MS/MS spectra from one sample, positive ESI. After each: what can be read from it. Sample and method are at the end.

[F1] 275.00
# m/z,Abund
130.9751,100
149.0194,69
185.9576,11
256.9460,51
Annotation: Likely inorganic or metal-containing ion. A better scan would help confirm this. Eluted at 158 s.

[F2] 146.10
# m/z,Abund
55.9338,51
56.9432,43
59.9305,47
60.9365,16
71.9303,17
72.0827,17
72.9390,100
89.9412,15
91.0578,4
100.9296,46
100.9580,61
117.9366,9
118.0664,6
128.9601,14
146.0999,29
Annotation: Likely inorganic or metal-containing ion. Eluted at 159 s.

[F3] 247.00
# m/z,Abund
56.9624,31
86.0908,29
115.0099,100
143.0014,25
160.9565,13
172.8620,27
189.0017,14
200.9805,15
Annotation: Likely inorganic or metal-containing ion. A better scan would help confirm this. The spectrum may be mixed. Eluted at 158 s.

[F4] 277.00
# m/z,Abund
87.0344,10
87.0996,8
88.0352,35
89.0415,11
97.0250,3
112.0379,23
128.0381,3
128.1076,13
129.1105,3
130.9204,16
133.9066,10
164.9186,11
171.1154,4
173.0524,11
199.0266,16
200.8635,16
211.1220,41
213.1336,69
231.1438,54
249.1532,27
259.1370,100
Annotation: Likely inorganic or metal-containing ion. A better scan would help confirm this. Eluted at 157 s.

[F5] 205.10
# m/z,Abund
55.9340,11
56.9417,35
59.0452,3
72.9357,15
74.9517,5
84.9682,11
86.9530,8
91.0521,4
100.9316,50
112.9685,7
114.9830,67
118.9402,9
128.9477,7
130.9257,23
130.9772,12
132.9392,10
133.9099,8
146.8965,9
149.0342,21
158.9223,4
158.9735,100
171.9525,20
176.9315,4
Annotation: Likely inorganic or metal-containing ion. The spectrum may be mixed. Eluted at 157 s.

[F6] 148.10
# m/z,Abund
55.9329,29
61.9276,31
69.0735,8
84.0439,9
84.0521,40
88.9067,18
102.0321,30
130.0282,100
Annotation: Likely inorganic or metal-containing ion. A better scan would help confirm this. The spectrum may be mixed. Eluted at 159 s.

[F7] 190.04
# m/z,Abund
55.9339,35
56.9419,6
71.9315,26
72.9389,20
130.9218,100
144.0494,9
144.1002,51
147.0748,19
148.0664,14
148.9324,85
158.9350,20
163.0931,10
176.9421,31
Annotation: Likely inorganic or metal-containing ion. A better scan would help confirm this. Eluted at 159 s.

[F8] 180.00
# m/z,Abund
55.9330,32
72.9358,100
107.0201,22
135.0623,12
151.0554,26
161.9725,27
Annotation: Likely inorganic or metal-containing ion. A better scan would help confirm this. Eluted at 157 s.

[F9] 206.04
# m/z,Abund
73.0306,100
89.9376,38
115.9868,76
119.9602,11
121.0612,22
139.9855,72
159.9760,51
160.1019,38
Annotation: Likely inorganic or metal-containing ion. A better scan would help confirm this. Eluted at 159 s.

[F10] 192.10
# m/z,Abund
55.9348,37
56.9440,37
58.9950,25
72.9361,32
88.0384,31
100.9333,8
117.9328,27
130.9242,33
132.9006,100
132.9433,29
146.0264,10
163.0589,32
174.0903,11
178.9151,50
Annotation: Likely inorganic or metal-containing ion. A better scan would help confirm this. Eluted at 159 s.

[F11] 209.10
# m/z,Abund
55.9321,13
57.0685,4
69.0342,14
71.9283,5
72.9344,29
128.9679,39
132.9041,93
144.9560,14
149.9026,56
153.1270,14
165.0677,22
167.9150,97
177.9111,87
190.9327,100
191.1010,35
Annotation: Likely inorganic or metal-containing ion. Eluted at 158 s.

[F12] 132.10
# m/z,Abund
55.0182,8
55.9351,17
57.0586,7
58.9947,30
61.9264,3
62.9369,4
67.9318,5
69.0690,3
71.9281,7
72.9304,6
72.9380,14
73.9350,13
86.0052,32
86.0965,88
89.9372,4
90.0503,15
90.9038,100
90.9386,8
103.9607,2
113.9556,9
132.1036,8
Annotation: Fragments with one fitting formula: 86.0965 C5H12N+. Often a marker: 86.0965 (leucine or isoleucine immonium); isomers are possible. Formula: undetermined. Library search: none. The spectrum may be mixed. Eluted at 159 s.

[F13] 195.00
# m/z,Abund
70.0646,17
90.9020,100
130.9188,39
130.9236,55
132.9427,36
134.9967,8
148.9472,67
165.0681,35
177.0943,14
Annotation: Likely inorganic or metal-containing ion. A better scan would help confirm this. Eluted at 157 s.

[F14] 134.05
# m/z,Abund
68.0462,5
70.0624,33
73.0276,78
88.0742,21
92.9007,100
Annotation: Likely inorganic or metal-containing ion. A better scan would help confirm this. Eluted at 159 s.

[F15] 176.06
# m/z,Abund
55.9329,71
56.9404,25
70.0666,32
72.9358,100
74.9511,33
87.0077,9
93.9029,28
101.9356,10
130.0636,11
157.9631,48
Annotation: Likely inorganic or metal-containing ion. Eluted at 158 s.

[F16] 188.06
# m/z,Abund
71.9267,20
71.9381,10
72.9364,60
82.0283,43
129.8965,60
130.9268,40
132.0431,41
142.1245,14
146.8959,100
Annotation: Likely inorganic or metal-containing ion. A better scan would help confirm this. Eluted at 158 s.

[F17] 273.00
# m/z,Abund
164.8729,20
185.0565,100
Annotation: Likely inorganic or metal-containing ion. A better scan would help confirm this. Eluted at 158 s.

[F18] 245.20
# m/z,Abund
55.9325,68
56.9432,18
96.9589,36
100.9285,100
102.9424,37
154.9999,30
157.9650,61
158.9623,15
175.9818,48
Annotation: Likely inorganic or metal-containing ion. Eluted at 158 s.

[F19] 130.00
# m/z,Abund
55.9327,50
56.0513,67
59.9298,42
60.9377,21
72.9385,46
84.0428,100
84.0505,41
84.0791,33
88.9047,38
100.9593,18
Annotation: Likely inorganic or metal-containing ion. A better scan would help confirm this. Eluted at 157 s.

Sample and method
Species: Mus musculus
Instrument: ABI Sciex 5600 TripleTOF
Sample metadata: material: serum; treatment: none (chow diet); genotype: Ahr heterozygous (Ahr+/-); chromatography: Reversed phase; ACQUITY UPLC BEH C18 (100 x 2.1mm,1.7um)
Dataset: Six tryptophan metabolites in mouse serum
